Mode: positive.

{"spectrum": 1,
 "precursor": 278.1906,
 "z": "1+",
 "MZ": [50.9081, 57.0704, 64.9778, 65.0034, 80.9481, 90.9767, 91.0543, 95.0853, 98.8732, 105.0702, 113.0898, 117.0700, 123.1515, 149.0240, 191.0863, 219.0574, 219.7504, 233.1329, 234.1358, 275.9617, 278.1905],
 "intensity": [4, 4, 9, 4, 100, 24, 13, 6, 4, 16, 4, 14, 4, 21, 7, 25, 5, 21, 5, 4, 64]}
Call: The ion is C20H24N+. Some main peaks are unassigned, so the spectrum may be mixed. Retention time: 4.4 min.

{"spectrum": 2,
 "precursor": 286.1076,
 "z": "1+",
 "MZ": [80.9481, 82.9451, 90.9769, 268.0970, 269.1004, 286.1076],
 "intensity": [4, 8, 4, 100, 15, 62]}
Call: [M+H]+ of C16H15NO4, probably Coumarin 343, O=C(O)c1cc2cc3c4c(c2oc1=O)CCCN4CCC3. Estimated probability 0.74. Retention time: 4.6 min.
Structure candidates for C16H15NO4 [M+H]+, most likely first: Coumarin 343, O=C(O)c1cc2cc3c4c(c2oc1=O)CCCN4CCC3: 74%; something else: 26%
Peaks: 268.0970 C16H14NO3+ (loss of H2O); 286.1076 C16H16NO4+ (precursor)

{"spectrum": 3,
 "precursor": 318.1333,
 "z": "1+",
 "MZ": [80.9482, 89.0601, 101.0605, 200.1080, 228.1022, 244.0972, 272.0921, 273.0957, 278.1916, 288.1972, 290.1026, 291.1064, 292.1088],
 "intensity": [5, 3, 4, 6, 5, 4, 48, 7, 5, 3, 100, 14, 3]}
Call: C17H20NO5+; most likely C17H19NO5 as [M+H]+. No structure assigned. Estimated probability 0.86. Retention time: 3.7 min.
Peaks: 200.1080 C13H14NO+ (loss of C4H6O4); 228.1022 C14H14NO2+ (loss of C3H6O3); 244.0972 C14H14NO3+ (loss of C3H6O2); 272.0921 C15H14NO4+ (loss of C2H6O); 290.1026 C15H16NO5+ (loss of C2H4)

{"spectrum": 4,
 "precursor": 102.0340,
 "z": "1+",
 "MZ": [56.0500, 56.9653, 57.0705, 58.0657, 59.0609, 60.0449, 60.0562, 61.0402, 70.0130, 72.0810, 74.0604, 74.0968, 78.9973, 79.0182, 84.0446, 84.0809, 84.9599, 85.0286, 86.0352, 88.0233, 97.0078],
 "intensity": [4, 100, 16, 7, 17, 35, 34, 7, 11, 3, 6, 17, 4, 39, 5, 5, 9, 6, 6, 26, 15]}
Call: No annotation. Retention time: 2.6 min.

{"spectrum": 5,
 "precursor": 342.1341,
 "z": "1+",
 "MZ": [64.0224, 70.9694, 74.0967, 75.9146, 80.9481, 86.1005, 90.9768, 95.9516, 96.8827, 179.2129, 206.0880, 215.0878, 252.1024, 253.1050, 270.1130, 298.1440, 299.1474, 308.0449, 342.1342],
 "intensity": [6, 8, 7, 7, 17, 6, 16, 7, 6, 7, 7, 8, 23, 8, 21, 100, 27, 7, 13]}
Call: Ion formula probably C19H20NO5+. This ion alone may not settle the call. Estimated probability 0.60. Retention time: 2.6 min.
Peaks: 74.0967 C4H12N+; 252.1024 C16H14NO2+ (loss of C3H6O3); 270.1130 C16H16NO3+ (loss of C3H4O2); 298.1440 C18H20NO3+ (loss of CO2); 342.1342 C19H20NO5+ (precursor)

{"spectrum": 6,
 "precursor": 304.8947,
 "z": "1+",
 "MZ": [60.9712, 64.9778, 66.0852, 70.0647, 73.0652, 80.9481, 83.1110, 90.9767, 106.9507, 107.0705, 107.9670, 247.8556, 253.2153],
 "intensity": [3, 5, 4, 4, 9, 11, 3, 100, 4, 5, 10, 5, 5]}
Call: Fragments with one fitting formula: 73.0652 C4H9O+. Retention time: 4.6 min.

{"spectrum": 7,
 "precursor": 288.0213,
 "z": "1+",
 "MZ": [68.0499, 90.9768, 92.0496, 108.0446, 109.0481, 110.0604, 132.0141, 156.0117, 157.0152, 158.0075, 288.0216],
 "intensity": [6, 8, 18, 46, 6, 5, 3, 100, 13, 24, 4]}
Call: Tentatively Cc1onc(NS(=O)(=O)c2ccc(N)cc2)c1Cl (C10H10ClN3O3S, [M+H]+). Estimated probability 0.67. Retention time: 2.8 min.
Structure candidates for C10H10ClN3O3S [M+H]+, most likely first: Cc1onc(NS(=O)(=O)c2ccc(N)cc2)c1Cl: 67%; something else: 33%
Peaks: 68.0499 C4H6N+; 92.0496 C6H6N+ (loss of C4H5ClN2O3S); 108.0446 C6H6NO+ (loss of C4H5ClN2O2S); 110.0604 C6H8NO+ (loss of C4H3ClN2O2S); 156.0117 C6H6NO2S+ (loss of C4H5ClN2O); 288.0216 C10H11ClN3O3S+ (precursor)

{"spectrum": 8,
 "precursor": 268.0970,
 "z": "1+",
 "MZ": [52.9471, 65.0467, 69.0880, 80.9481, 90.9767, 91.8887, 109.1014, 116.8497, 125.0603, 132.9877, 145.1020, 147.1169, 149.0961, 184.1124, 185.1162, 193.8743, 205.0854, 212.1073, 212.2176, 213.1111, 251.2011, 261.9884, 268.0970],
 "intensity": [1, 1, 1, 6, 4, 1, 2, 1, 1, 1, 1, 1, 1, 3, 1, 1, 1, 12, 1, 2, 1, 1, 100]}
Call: The ion is C16H14NO3+. Retention time: 4.3 min.

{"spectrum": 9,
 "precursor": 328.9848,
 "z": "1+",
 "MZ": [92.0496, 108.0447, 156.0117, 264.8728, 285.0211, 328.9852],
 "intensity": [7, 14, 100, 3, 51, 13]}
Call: Fragments with one fitting formula: 108.0447 C6H6NO+, 92.0496 C6H6N+. Retention time: 2.8 min.

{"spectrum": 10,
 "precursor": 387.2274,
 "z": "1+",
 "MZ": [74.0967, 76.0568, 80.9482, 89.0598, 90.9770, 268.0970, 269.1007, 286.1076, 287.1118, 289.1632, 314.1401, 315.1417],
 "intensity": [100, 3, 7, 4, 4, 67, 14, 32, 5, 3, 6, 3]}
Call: C22H31N2O4+; most likely C22H30N2O4 as [M+H]+. No structure assigned. Estimated probability 0.89. Retention time: 4.6 min.
Peaks: 74.0967 C4H12N+; 286.1076 C16H16NO4+ (loss of C6H15N); 314.1401 C18H20NO4+ (loss of C4H11N)

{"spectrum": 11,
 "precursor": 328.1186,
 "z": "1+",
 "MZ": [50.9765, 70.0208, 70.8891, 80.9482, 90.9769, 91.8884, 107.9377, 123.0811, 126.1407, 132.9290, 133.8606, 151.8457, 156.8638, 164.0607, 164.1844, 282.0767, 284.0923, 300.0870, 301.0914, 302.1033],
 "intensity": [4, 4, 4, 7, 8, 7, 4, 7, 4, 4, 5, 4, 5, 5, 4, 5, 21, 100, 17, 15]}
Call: Mass differences fit C2H4 to 300.0870. Ranked ion formulas (unconfirmed): C18H18NO5+ 0.68. Top candidate: [M+H]+ of C18H17NO5. Assuming C18H18NO5+: assigned ions: 302.1033 C16H16NO5+, 300.0870 C16H14NO5+, 284.0923 C16H14NO4+, 282.0767 C16H12NO4+, 123.0811 C8H11O+. Retention time: 3.8 min.

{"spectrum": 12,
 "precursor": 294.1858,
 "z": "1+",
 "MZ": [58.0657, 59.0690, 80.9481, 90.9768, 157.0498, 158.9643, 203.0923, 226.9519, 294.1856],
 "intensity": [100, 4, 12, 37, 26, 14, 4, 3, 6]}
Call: Ion formula probably C20H24NO+. This ion alone may not settle the call. Estimated probability 0.67. Retention time: 3.6 min.
Peaks: 58.0657 C3H8N+; 294.1856 C20H24NO+ (precursor)

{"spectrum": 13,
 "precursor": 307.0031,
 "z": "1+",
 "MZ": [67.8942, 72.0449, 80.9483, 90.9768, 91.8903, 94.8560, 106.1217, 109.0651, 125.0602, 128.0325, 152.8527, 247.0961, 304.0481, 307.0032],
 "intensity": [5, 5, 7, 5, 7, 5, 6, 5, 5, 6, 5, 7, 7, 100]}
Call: The ion is C10H9ClN4NaO2S+. This ion alone may not settle the call. Retention time: 2.8 min.

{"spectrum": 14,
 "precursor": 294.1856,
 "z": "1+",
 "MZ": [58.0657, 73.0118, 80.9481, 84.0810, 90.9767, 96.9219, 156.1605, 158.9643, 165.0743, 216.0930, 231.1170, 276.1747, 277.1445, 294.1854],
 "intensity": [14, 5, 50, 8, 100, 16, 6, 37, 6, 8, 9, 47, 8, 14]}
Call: C20H24NO+; most likely C20H23NO as [M+H]+. No structure assigned. Some main peaks are unassigned, so the spectrum may be mixed. Retention time: 3.0 min.

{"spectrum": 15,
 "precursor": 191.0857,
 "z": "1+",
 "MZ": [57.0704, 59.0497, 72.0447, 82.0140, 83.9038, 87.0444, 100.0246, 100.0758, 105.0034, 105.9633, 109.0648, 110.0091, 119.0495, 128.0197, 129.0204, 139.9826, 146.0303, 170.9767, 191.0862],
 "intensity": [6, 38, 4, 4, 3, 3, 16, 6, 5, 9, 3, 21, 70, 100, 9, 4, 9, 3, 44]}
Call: The ion is C15H11+. May be an in-source fragment. Some main peaks are unassigned, so the spectrum may be mixed. Retention time: 3.8 min.

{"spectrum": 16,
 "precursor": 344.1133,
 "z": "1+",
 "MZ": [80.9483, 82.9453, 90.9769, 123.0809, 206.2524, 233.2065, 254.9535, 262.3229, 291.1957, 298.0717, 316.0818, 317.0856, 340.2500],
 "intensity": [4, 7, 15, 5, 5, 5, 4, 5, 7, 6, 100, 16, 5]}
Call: Ion formula probably C18H18NO6+. A better scan would help confirm this. Estimated probability 0.81. Retention time: 3.5 min.
Peaks: 123.0809 C8H11O+; 298.0717 C16H12NO5+ (loss of C2H6O); 316.0818 C16H14NO6+ (loss of C2H4)

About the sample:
Mass spectrometer: Q Exactive
Preparation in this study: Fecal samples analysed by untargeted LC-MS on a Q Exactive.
Run type: pooled QC
Data set: IBD Stool Samples Metabolomics
Tags: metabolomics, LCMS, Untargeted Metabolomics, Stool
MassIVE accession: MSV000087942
